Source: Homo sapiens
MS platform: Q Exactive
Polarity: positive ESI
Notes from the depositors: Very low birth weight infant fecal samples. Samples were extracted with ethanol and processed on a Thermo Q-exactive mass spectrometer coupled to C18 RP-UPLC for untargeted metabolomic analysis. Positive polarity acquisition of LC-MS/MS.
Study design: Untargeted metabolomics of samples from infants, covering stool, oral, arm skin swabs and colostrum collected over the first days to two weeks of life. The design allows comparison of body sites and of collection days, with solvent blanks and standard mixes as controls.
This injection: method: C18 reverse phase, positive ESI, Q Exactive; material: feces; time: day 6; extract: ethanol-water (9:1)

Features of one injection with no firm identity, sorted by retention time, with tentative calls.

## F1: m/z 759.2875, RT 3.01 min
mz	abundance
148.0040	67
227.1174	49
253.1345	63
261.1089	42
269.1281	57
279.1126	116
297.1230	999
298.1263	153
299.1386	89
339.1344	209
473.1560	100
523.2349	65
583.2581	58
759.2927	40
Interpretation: C39H43N4O12+; most likely C39H42N4O12 as [M+H]+. No structure assigned. Class: Tetrapyrroles and derivatives.
Annotated peaks: 227.1174: C14H15N2O+; 253.1345: C16H17N2O+; 261.1089: C10H17N2O6+; 269.1281: C16H17N2O2+; 279.1126: C17H15N2O2+; 297.1230: C17H17N2O3+; 299.1386: C17H19N2O3+; 339.1344: C19H19N2O4+; 473.1560: C23H25N2O9+; 759.2927: C39H43N4O12+ (precursor)

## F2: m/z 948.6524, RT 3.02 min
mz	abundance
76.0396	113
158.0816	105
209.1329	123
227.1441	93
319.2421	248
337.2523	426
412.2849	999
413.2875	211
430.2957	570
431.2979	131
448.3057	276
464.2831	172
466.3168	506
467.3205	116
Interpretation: Likely glycocholic acid, CC(CCC(=O)NCC(=O)O)C1CCC2C3C(O)CC4CC(O)CCC4(C)C3CC(O)C12C or a close isomer (C26H43NO6, [2M+NH4]+). Class: Steroids and steroid derivatives. This ion alone may not settle the call.
Annotated peaks: 76.0396: C2H6NO2+; 158.0816: C7H12NO3+; 209.1329: C16H17+; 227.1441: C16H19O+; 319.2421: C24H31+; 337.2523: C24H33O+; 412.2849: C26H38NO3+; 430.2957: C26H40NO4+; 448.3057: C26H42NO5+; 466.3168: C26H44NO6+

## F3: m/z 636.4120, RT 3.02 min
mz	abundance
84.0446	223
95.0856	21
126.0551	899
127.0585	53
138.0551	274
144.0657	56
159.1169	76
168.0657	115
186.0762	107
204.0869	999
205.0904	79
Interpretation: By mass alone: 159.1169 C12H15+, 144.0657 C6H10NO3+, 84.0446 C4H6NO+.

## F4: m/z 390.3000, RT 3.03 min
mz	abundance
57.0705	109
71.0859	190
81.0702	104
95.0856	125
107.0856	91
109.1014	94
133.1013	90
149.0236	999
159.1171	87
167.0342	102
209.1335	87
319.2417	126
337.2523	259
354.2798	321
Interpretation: Tentatively CC(CCC(N)=O)C1CCC2C3C(O)CC4CC(O)CCC4(C)C3CC(O)C12C or a related isomer (C24H41NO4, [M+H-H2O]+). Class: Steroids and steroid derivatives.
Possible structures (probability): CC(CCC(N)=O)C1CCC2C3C(O)CC4CC(O)CCC4(C)C3CC(O)C12C as [M+H-H2O]+, p=26%; CC(CCC(N)=O)C1CCC2=C3CCC4CC(O)CCC4(C)C3CC(O)C21C as [M+H]+, p=9%; CC(CCC(N)=O)C1CCC2C3C(=O)CC4CC(O)CCC4(C)C3CCC12C as [M+H]+, p=8%; not listed, p=57%
Annotated peaks: 57.0705: C4H9+; 71.0859: C5H11+; 81.0702: C6H9+; 95.0856: C7H11+; 107.0856: C8H11+; 109.1014: C8H13+; 133.1013: C10H13+; 149.0236: C8H5O3+; 159.1171: C12H15+; 209.1335: C16H17+; 319.2417: C24H31+ loss of H9NO3; 337.2523: C24H33O+ loss of 2 H2O + NH3; 354.2798: C24H36NO+ loss of 2 H2O

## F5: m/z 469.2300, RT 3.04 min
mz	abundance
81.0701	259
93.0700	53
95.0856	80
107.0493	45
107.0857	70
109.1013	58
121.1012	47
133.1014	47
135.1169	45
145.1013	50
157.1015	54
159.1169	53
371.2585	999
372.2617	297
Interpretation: Tentative composition C24H37O7S+.
Possible structures for C24H36O7S [M+H]+ (probability): CC(CCC(=O)O)C1CCC2C3C(=O)C=C4CC(OS(=O)(=O)O)CCC4(C)C3CCC12C (in silico), p=10%; not listed, p=90%
Annotated peaks: 81.0701: C6H9+; 93.0700: C7H9+; 95.0856: C7H11+; 107.0493: C7H7O+; 107.0857: C8H11+; 109.1013: C8H13+; 121.1012: C9H13+; 133.1014: C10H13+; 135.1169: C10H15+; 145.1013: C11H13+; 157.1015: C12H13+; 159.1169: C12H15+; 371.2585: C24H35O3+ loss of H2O4S

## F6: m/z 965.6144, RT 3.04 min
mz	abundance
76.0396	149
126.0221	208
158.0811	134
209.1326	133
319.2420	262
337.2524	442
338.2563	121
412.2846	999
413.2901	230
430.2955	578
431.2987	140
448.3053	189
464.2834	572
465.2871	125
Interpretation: By mass alone: 76.0396 C2H6NO2+.

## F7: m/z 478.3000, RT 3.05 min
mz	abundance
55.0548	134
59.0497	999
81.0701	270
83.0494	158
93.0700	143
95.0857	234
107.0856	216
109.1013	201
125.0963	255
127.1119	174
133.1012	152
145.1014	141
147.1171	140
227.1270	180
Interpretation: C23H44NO9+; most likely C23H40O9 as [M+NH4]+. No structure assigned.
Annotated peaks: 55.0548: C4H7+; 59.0497: C3H7O+; 81.0701: C6H9+; 83.0494: C5H7O+; 93.0700: C7H9+; 95.0857: C7H11+; 107.0856: C8H11+; 109.1013: C8H13+; 125.0963: C8H13O+; 127.1119: C8H15O+; 133.1012: C10H13+; 145.1014: C11H13+; 147.1171: C11H15+; 227.1270: C12H19O4+

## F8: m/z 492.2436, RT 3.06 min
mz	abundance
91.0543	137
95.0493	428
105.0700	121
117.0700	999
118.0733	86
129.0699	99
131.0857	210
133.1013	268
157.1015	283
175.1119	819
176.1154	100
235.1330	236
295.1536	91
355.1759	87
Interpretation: C22H38NO11+; most likely C22H34O11 as [M+NH4]+. No structure assigned.
Annotated peaks: 91.0543: C7H7+; 95.0493: C6H7O+; 105.0700: C8H9+; 117.0700: C9H9+; 129.0699: C10H9+; 131.0857: C10H11+; 133.1013: C10H13+; 157.1015: C12H13+; 175.1119: C12H15O+; 235.1330: C14H19O3+; 295.1536: C16H23O5+; 355.1759: C18H27O7+

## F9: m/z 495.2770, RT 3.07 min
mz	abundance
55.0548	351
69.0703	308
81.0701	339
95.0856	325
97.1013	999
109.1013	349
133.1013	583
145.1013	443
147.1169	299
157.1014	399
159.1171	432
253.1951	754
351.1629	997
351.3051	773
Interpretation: By mass alone: 159.1171 C12H15+, 157.1014 C12H13+, 147.1169 C11H15+, 145.1013 C11H13+, 133.1013 C10H13+, 109.1013 C8H13+, 97.1013 C7H13+, 95.0856 C7H11+, 81.0701 C6H9+, 69.0703 C5H9+, 55.0548 C4H7+. Formula candidates: C27H43O6S+ (score 0.31, explains 92%). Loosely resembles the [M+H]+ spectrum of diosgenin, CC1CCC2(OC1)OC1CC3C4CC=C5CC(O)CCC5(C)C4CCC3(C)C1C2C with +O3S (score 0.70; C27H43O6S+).

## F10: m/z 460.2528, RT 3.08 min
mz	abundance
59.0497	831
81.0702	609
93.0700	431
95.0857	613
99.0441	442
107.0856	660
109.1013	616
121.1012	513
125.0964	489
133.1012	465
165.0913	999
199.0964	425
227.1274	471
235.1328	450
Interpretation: Tentative composition C22H38NO9+. This scan alone may not settle the call.
Annotated peaks: 59.0497: C3H7O+; 81.0702: C6H9+; 93.0700: C7H9+; 95.0857: C7H11+; 99.0441: C5H7O2+; 107.0856: C8H11+; 109.1013: C8H13+; 121.1012: C9H13+; 125.0964: C8H13O+; 133.1012: C10H13+; 165.0913: C10H13O2+; 199.0964: C10H15O4+; 227.1274: C12H19O4+; 235.1328: C14H19O3+

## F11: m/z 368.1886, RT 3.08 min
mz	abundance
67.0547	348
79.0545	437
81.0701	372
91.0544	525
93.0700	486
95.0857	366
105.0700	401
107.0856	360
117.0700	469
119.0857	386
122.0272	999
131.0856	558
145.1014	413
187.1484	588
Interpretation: C19H30NO4S+; most likely C19H29NO4S as [M+H]+. No structure assigned.
Annotated peaks: 67.0547: C5H7+; 79.0545: C6H7+; 81.0701: C6H9+; 91.0544: C7H7+; 93.0700: C7H9+; 95.0857: C7H11+; 105.0700: C8H9+; 107.0856: C8H11+; 117.0700: C9H9+; 119.0857: C9H11+; 122.0272: C3H8NO2S+; 131.0856: C10H11+; 145.1014: C11H13+; 187.1484: C14H19+

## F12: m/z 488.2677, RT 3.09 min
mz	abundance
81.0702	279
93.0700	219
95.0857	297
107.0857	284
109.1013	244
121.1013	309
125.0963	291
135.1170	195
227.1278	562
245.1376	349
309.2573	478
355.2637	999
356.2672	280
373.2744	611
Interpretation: C24H42NO7S+; most likely C24H38O7S as [M+NH4]+. No structure assigned. Class: Steroids and steroid derivatives.
Possible structures for C24H38O7S [M+NH4]+ (probability): CC(CCC(=O)O)C1CCC2C3CCC4CC(OS(=O)(=O)O)CCC4(C)C3CC(=O)C12C (in silico), p=13%; not listed, p=87%
Annotated peaks: 81.0702: C6H9+; 93.0700: C7H9+; 95.0857: C7H11+; 107.0857: C8H11+; 109.1013: C8H13+; 121.1013: C9H13+; 125.0963: C8H13O+; 135.1170: C10H15+; 227.1278: C12H19O4+; 309.2573: C23H33+

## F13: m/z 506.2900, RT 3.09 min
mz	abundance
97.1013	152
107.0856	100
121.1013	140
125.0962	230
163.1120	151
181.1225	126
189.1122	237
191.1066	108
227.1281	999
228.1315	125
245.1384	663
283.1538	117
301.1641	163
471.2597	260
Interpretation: By mass alone: 121.1013 C9H13+, 107.0856 C8H11+, 97.1013 C7H13+.

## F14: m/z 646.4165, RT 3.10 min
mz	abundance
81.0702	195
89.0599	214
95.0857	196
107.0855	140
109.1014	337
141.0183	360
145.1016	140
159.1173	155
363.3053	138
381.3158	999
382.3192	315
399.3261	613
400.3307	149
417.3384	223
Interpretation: C33H60NO11+; most likely C33H56O11 as [M+NH4]+. No structure assigned. Class: Steroids and steroid derivatives.
Annotated peaks: 81.0702: C6H9+; 89.0599: C4H9O2+; 95.0857: C7H11+; 107.0855: C8H11+; 109.1014: C8H13+; 141.0183: C6H5O4+; 145.1016: C11H13+; 159.1173: C12H15+; 417.3384: C27H45O3+

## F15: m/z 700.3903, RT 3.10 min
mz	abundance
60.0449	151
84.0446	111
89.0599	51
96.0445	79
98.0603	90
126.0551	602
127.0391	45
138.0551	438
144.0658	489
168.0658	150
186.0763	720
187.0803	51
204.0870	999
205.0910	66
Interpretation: Tentative composition C35H58NO13+.
Annotated peaks: 60.0449: C2H6NO+; 84.0446: C4H6NO+; 89.0599: C4H9O2+; 96.0445: C5H6NO+; 98.0603: C5H8NO+; 126.0551: C6H8NO2+; 127.0391: C6H7O3+; 138.0551: C7H8NO2+; 144.0658: C6H10NO3+; 168.0658: C8H10NO3+; 186.0763: C8H12NO4+; 204.0870: C8H14NO5+
